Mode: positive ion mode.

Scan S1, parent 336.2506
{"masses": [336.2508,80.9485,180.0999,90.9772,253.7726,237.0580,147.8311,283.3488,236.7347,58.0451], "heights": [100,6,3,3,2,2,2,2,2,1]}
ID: Tentative composition C18H35NNaO3+. This scan alone may not settle the call. Eluted at 296 s.

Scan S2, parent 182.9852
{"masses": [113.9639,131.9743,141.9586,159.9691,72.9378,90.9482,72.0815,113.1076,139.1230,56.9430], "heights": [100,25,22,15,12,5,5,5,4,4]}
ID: Reads as inorganic or metal-containing ion. Eluted at 293 s.

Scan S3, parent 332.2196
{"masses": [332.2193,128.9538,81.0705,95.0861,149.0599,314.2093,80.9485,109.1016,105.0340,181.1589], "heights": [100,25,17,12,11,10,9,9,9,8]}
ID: Tentative composition C18H31NNaO3+. This scan alone may not settle the call. Eluted at 282 s.
Peak assignments: 332.2193 = precursor | 314.2093 = C18H29NNaO2+ loss of H2O | 181.1589 = C12H21O+ | 149.0599 = C9H9O2+ | 109.1016 = C8H13+ | 105.0340 = C7H5O+ | 95.0861 = C7H11+ | 81.0705 = C6H9+

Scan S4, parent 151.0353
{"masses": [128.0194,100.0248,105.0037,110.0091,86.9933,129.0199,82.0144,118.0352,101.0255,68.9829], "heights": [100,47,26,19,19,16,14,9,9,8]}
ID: Likely magnesium adduct ion: MgC5H7N2O2+. Eluted at 289 s.

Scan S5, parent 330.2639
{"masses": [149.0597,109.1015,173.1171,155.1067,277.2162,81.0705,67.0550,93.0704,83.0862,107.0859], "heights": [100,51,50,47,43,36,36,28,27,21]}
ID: Ion C18H36NO4+, likely [M+NH4]+ of C18H32O4; structure open. Eluted at 299 s.
Peak assignments: 277.2162 = C18H29O2+ loss of 2 H2O + NH3 | 173.1171 = C9H17O3+ | 155.1067 = C9H15O2+ | 149.0597 = C9H9O2+ | 109.1015 = C8H13+ | 107.0859 = C8H11+ | 93.0704 = C7H9+ | 83.0862 = C6H11+ | 81.0705 = C6H9+ | 67.0550 = C5H7+

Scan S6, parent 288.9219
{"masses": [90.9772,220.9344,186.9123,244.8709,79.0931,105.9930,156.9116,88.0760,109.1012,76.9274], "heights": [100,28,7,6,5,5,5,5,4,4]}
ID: Reads as inorganic or metal-containing ion. Eluted at 299 s.

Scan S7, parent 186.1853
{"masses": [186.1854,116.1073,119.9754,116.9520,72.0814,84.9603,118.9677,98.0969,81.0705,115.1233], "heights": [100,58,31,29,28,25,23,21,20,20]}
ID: The ion is C11H24NO+. Eluted at 291 s.

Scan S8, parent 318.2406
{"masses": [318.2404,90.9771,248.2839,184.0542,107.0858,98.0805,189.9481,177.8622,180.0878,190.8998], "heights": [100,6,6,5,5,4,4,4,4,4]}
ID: Tentative composition C18H33NNaO2+. Another ion of the same compound would help confirm this. Eluted at 296 s.

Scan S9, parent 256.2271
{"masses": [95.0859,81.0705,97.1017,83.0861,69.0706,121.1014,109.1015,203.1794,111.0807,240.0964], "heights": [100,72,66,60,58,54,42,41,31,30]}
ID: Ion C15H30NO2+, likely [M+NH4]+ of C15H26O2; structure open. Eluted at 284 s.
Peak assignments: 203.1794 = C15H23+ loss of 2 H2O + NH3 | 121.1014 = C9H13+ | 111.0807 = C7H11O+ | 109.1015 = C8H13+ | 97.1017 = C7H13+ | 95.0859 = C7H11+ | 83.0861 = C6H11+ | 81.0705 = C6H9+ | 69.0706 = C5H9+

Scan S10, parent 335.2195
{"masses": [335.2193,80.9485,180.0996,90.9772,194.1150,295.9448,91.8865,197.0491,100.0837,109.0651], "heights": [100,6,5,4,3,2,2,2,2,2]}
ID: The ion is C18H32NaO4+. Another ion of the same compound would help confirm this. Eluted at 290 s.

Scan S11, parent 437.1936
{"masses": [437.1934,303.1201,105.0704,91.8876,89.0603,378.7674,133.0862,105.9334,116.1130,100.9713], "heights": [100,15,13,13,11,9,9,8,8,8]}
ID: Tentative composition C24H30NaO6+. This scan alone may not settle the call. Eluted at 286 s.

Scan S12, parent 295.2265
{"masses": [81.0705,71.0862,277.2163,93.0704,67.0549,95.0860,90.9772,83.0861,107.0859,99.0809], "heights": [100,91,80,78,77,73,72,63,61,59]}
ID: Ion C18H31O3+, likely [M+H]+ of C18H30O3; structure open. Likely class: Fatty Acyls. Eluted at 293 s.
Peak assignments: 277.2163 = C18H29O2+ loss of H2O | 107.0859 = C8H11+ | 99.0809 = C6H11O+ | 95.0860 = C7H11+ | 93.0704 = C7H9+ | 83.0861 = C6H11+ | 81.0705 = C6H9+ | 71.0862 = C5H11+ | 67.0549 = C5H7+

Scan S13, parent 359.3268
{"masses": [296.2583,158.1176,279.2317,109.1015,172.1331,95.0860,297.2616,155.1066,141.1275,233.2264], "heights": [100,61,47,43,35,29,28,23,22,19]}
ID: Tentative composition C20H43N2O3+. Eluted at 285 s.
Peak assignments: 296.2583 = C18H34NO2+ loss of C2H9NO | 233.2264 = C17H29+ | 172.1331 = C9H18NO2+ | 158.1176 = C8H16NO2+ | 155.1066 = C9H15O2+ | 141.1275 = C9H17O+ | 109.1015 = C8H13+ | 95.0860 = C7H11+

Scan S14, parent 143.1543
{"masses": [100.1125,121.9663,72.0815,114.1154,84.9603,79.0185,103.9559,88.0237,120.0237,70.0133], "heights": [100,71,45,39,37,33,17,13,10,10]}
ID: Ion C8H19N2+, likely [M+H]+ of C8H18N2; structure open. Much of the strong signal is not assigned to this ion. Eluted at 277 s.

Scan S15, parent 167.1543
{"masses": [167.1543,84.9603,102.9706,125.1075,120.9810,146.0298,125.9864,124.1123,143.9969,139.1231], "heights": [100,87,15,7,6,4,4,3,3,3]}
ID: Tentative composition C10H19N2+. This spectrum alone may not be enough to confirm it. Much of the strong signal is not assigned to this ion. Eluted at 293 s.

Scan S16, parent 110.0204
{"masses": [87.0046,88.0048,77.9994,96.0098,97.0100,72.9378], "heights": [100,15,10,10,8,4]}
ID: Likely magnesium adduct ion: MgC2H4N3O+. Eluted at 298 s.

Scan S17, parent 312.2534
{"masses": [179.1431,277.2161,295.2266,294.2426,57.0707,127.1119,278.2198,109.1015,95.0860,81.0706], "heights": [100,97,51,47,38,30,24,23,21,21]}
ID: Ion C18H34NO3+, likely [M+NH4]+ of C18H30O3; structure open. Eluted at 288 s.
Possible structures for C18H30O3 [M+NH4]+ (probability): 7-(5-heptylfuran-2-yl)heptanoic acid, CCCCCCCc1ccc(CCCCCCC(=O)O)o1 14% | something else 86%
Peak assignments: 277.2161 = C18H29O2+ loss of H2O + NH3 | 179.1431 = C12H19O+ | 127.1119 = C8H15O+ | 109.1015 = C8H13+ | 95.0860 = C7H11+ | 81.0706 = C6H9+ | 57.0707 = C4H9+

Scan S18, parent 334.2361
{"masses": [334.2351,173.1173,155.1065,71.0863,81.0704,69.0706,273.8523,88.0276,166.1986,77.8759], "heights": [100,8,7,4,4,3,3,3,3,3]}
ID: Tentative composition C18H33NNaO3+. Another ion of the same compound would help confirm this. Eluted at 274 s.
Peak assignments: 334.2351 = precursor | 173.1173 = C9H17O3+ | 155.1065 = C9H15O2+ | 81.0704 = C6H9+ | 71.0863 = C5H11+ | 69.0706 = C5H9+

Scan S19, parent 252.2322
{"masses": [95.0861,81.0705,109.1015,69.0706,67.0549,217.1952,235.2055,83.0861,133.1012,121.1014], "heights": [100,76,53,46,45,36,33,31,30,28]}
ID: A weak lead: FA 16:2 amide, C16H29NO, [M+H]+. Eluted at 274 s.
Peak assignments: 235.2055 = C16H27O+ loss of NH3 | 217.1952 = C16H25+ loss of H2O + NH3 | 133.1012 = C10H13+ | 121.1014 = C9H13+ | 109.1015 = C8H13+ | 95.0861 = C7H11+ | 83.0861 = C6H11+ | 81.0705 = C6H9+ | 69.0706 = C5H9+ | 67.0549 = C5H7+

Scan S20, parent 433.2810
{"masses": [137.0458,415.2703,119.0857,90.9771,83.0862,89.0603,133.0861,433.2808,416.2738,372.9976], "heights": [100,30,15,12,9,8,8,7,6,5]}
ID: By mass alone: 137.0458 C5H5N4O+, 133.0861 C6H13O3+, 119.0857 C9H11+, 89.0603 C4H9O2+, 83.0862 C6H11+. Eluted at 277 s.

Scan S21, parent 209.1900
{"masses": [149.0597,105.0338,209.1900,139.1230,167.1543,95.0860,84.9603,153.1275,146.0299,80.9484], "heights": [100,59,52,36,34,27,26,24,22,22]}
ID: The ion is C14H25O+. Eluted at 278 s.

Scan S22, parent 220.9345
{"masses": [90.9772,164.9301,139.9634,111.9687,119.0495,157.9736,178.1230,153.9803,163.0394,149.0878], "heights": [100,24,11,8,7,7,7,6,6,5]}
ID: Reads as inorganic or metal-containing ion. Eluted at 282 s.

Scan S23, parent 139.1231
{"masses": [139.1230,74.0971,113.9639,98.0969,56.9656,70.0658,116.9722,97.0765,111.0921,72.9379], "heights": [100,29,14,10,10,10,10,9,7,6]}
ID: Tentative composition C8H15N2+. This spectrum alone may not be enough to confirm it. Eluted at 274 s.
Peak assignments: 139.1230 = precursor | 111.0921 = C6H11N2+ loss of C2H4 | 98.0969 = C6H12N+ loss of C2H3N | 97.0765 = C5H9N2+ loss of C3H6 | 74.0971 = C4H12N+ loss of C4H3N | 70.0658 = C4H8N+ loss of C4H7N

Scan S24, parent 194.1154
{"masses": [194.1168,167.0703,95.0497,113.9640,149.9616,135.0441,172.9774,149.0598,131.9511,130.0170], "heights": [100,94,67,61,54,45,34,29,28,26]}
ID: Reads as inorganic or metal-containing ion. This scan alone may not settle the call. Eluted at 294 s.

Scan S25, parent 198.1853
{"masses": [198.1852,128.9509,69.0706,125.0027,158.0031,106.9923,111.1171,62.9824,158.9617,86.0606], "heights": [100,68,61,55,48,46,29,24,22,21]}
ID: Reads as inorganic or metal-containing ion. This scan alone may not settle the call. Eluted at 287 s.

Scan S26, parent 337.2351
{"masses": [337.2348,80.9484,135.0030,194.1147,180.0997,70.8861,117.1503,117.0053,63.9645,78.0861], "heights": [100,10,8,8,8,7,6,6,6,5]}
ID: The ion is C18H34NaO4+. Another ion of the same compound would help confirm this. Eluted at 288 s.

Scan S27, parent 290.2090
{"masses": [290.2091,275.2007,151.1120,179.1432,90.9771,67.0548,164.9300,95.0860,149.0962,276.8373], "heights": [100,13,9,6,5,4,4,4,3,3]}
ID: Tentative composition C16H29NNaO2+. This scan alone may not settle the call. Eluted at 283 s.

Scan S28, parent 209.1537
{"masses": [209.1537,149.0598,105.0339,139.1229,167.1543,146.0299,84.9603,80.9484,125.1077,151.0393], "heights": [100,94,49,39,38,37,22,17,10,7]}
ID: Tentative composition C13H21O2+. This scan alone may not settle the call. Much of the strong signal is not assigned to this ion. Eluted at 283 s.

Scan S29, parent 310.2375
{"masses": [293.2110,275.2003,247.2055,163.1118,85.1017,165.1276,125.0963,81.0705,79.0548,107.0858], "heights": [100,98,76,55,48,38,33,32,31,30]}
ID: A weak lead: FA 18:3;O2 amide, C18H31NO3, [M+H]+. Eluted at 290 s.
Peak assignments: 293.2110 = C18H29O3+ loss of NH3 | 247.2055 = C17H27O+ loss of CH5NO2 | 165.1276 = C11H17O+ | 163.1118 = C11H15O+ | 125.0963 = C8H13O+ | 107.0858 = C8H11+ | 85.1017 = C6H13+ | 81.0705 = C6H9+ | 79.0548 = C6H7+

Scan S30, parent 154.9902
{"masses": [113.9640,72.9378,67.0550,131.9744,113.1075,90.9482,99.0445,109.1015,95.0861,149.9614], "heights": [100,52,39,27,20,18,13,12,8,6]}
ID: Likely iron adduct ion: FeC4H7N2O+. Eluted at 281 s.

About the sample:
Species: Homo sapiens
Instrument: Q Exactive
Study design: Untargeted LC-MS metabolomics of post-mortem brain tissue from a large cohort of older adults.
Material: brain tissue
Project: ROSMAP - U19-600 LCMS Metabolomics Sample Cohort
Tags: brain
